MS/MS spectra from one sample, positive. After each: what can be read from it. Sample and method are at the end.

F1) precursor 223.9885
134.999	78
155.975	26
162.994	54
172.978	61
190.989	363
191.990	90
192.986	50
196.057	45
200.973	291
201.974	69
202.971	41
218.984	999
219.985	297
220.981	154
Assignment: Reads as metal adduct ion. Confidence 0.58. RT 0.2 min.

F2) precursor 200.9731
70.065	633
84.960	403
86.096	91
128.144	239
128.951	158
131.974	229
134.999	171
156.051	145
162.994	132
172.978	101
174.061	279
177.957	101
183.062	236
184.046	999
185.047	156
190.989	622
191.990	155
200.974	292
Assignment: Mass differences fit CO to 172.978. No confident formula. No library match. RT 0.2 min.

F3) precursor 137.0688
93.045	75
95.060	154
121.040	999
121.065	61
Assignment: Small ions: 95.060 C5H7N2+, 93.045 C5H5N2+. No confident formula. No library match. RT 0.2 min.

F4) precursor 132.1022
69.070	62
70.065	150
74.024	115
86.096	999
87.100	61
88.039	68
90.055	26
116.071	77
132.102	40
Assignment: Mass differences fit CH2O2 to 86.096. Tentatively Leucine, CC(C)CC(N)C(=O)O or a related isomer (C6H13NO2, [M+H]+). Class: Carboxylic acids and derivatives. Confidence 0.67. RT 0.3 min.
Candidates for C6H13NO2 [M+H]+, with the chance of each: Leucine, CC(C)CC(N)C(=O)O, p=67% | Isoleucine, CCC(C)C(N)C(=O)O, p=3% | none of these, p=30%

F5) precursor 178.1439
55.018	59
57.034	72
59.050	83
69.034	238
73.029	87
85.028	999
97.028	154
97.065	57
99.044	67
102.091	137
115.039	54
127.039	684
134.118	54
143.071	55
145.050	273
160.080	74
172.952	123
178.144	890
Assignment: Small ions: 134.118 C6H16NO2+, 102.091 C5H12NO+, 59.050 C3H7O+. No confident formula. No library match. RT 0.3 min.

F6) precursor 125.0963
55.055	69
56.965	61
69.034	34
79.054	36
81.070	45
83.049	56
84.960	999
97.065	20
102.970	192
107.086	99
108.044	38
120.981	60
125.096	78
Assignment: Peaks explained: 107.086 C8H11+, 55.055 C4H7+. C8H13O+; most likely C8H12O as [M+H]+. No structure assigned. Much of the strong signal is not assigned to this ion. RT 0.7 min.

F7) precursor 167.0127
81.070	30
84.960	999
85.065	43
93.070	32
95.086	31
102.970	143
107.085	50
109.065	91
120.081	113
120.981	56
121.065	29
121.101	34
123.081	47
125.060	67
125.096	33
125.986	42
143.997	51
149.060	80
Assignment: Reads as calcium adduct ion (CaC5H7N2O2+). Confidence 0.54. RT 1.0 min.

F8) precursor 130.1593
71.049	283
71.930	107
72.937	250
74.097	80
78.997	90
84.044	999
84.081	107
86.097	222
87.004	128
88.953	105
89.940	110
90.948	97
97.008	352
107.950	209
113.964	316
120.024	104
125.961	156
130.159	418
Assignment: Peaks explained: 86.097 C5H12N+, 74.097 C4H12N+. Best ion formula, uncertain: C8H20N+. Much of the strong signal is not assigned to this ion. RT 1.3 min.

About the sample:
Species: Homo sapiens
Instrument: Q Exactive
Study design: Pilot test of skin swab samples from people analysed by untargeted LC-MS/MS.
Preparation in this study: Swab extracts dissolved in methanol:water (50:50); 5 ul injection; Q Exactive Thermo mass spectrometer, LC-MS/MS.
Material: skin swab
Method: Q Exactive, LC-MS/MS
Extract: methanol:water (50:50)
Title: CMI Loreal pilot swab samples test
Tags: skin
Accession: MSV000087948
